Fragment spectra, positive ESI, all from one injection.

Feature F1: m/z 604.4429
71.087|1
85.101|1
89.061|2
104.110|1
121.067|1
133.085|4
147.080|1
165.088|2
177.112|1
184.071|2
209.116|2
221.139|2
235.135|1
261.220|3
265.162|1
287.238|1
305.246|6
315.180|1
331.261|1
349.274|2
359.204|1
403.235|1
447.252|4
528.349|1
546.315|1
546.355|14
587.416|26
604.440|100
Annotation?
Best ion formula, uncertain: C32H62NO9+. Elutes at 1.6 min.
Peak formulas, by exact mass: 261.220: C18H29O+ | 305.246: C20H33O2+ | 587.416: C32H59O9+ loss of NH3 | 604.440: precursor
Ranked candidates for C32H58O9 [M+NH4]+: 17% CCCCCCCCCCc1ccc(OCCOCCOCCOCCOCCOCCOCCOCCO)cc1 (in silico) | 83% other

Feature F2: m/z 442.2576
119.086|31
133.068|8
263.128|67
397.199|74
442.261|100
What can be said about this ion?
Best ion formula, uncertain: C26H36NO5+. Another ion of the same compound would help confirm this. Elutes at 1.0 min.
Peak formulas, by exact mass: 119.086: C9H11+ | 263.128: C15H19O4+ loss of C11H17NO | 397.199: C24H29O5+ loss of C2H7N | 442.261: precursor

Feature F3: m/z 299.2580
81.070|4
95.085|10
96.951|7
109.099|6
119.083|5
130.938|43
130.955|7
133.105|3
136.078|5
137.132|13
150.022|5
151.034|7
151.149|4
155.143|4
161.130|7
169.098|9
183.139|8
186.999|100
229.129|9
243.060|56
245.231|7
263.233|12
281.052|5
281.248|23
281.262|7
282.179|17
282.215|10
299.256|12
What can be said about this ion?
Ion formula C18H35O3+; adduct and structure open. A better scan would help confirm this. Some main peaks are unassigned, so the spectrum may be mixed. Elutes at 1.1 min.

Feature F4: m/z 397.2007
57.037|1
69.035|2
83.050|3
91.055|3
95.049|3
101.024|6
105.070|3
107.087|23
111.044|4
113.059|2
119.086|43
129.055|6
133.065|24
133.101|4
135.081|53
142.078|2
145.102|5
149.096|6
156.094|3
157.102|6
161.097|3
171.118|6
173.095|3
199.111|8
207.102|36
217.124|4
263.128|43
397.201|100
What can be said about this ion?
Best ion formula, uncertain: C24H29O5+. Elutes at 1.2 min.
Peak formulas, by exact mass: 83.050: C5H7O+ | 91.055: C7H7+ | 95.049: C6H7O+ | 101.024: C4H5O3+ | 105.070: C8H9+ | 111.044: C6H7O2+ | 119.086: C9H11+ | 129.055: C6H9O3+ | 133.065: C9H9O+ | 133.101: C10H13+ | 135.081: C9H11O+ | 145.102: C11H13+ | 149.096: C10H13O+ | 157.102: C12H13+ | 161.097: C11H13O+ | 171.118: C13H15+ | 199.111: C14H15O+ loss of C10H14O4 | 207.102: C12H15O3+ loss of C12H14O2 | 217.124: C14H17O2+ loss of C10H12O3 | 263.128: C15H19O4+ loss of C9H10O | 397.201: precursor
Ranked candidates for C24H30O6 [M+H-H2O]+: 10% Dimethyldibenzylidene sorbitol, Cc1ccc(C2OC3COC(c4ccc(C)c(C)c4)OC3C(C(O)CO)O2)cc1C | 3% Cc1cc(C)cc(C2OC3COC(c4cc(C)cc(C)c4)OC3C(C(O)CO)O2)c1 | 87% other

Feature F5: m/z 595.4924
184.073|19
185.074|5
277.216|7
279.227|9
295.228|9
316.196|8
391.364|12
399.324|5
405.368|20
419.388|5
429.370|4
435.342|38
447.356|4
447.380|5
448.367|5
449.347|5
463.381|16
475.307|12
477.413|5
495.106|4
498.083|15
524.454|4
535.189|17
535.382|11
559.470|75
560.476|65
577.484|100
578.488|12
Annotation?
Best ion formula, uncertain: C36H67O6+. A better scan would help confirm this. Elutes at 2.1 min.
Peak formulas, by exact mass: 184.073: C9H12O4+• | 277.216: C18H29O2+ | 295.228: C18H31O3+ | 419.388: C28H51O2+ loss of C8H16O4 | 463.381: C29H51O4+ loss of C7H16O2 | 559.470: C36H63O4+ loss of 2 H2O | 577.484: C36H65O5+ loss of H2O

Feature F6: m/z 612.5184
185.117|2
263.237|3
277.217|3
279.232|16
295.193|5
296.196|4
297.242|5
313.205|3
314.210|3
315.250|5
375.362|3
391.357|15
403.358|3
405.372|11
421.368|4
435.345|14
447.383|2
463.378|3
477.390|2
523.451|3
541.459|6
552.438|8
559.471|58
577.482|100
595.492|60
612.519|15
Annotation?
Likely formula C36H66O6 ([M+NH4]+, ion C36H70NO6+). Elutes at 2.2 min.
Peak formulas, by exact mass: 279.232: C18H31O2+ | 297.242: C18H33O3+ | 391.357: C26H47O2+ | 405.372: C27H49O2+ | 541.459: C36H61O3+ loss of H9NO3 | 559.471: C36H63O4+ loss of 2 H2O + NH3 | 577.482: C36H65O5+ loss of H2O + NH3 | 595.492: C36H67O6+ loss of NH3 | 612.519: precursor

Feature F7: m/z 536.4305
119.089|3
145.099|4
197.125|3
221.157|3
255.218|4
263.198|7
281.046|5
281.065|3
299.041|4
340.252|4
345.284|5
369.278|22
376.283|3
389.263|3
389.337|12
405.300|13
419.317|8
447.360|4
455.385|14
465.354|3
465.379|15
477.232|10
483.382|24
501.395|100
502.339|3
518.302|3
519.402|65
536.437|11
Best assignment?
Best ion formula, uncertain: C32H58NO5+. Elutes at 1.5 min.
Peak formulas, by exact mass: 405.300: C25H41O4+ loss of C7H17NO | 419.317: C26H43O4+ loss of C6H15NO | 465.379: C28H51NO4+• | 483.382: C32H51O3+ loss of 2 H2O + NH3 | 501.395: C32H53O4+ loss of H2O + NH3 | 519.402: C32H55O5+ loss of NH3 | 536.437: precursor

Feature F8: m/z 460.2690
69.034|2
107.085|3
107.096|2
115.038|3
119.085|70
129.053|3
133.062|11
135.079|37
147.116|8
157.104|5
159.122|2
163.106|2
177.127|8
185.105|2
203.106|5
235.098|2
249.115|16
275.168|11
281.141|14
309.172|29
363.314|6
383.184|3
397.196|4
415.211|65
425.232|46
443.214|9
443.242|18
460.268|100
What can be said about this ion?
Best ion formula, uncertain: C26H38NO6+. Elutes at 1.0 min.
Peak formulas, by exact mass: 107.085: C8H11+ | 115.038: C5H7O3+ | 119.085: C9H11+ | 135.079: C9H11O+ | 147.116: C11H15+ | 177.127: C12H17O+ | 203.106: C13H15O2+ | 249.115: C17H15NO+• | 281.141: C18H19NO2+• | 309.172: C20H23NO2+• | 383.184: C23H27O5+ loss of C3H11NO | 415.211: C24H31O6+ loss of C2H7N | 425.232: C26H33O5+ loss of H2O + NH3 | 443.242: C26H35O6+ loss of NH3 | 460.268: precursor

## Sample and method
Organism: Homo sapiens
Study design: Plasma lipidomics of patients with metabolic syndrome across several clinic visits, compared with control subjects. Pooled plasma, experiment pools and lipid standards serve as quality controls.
Material: plasma
Clinical group: metabolic syndrome
Time: visit 4
Title: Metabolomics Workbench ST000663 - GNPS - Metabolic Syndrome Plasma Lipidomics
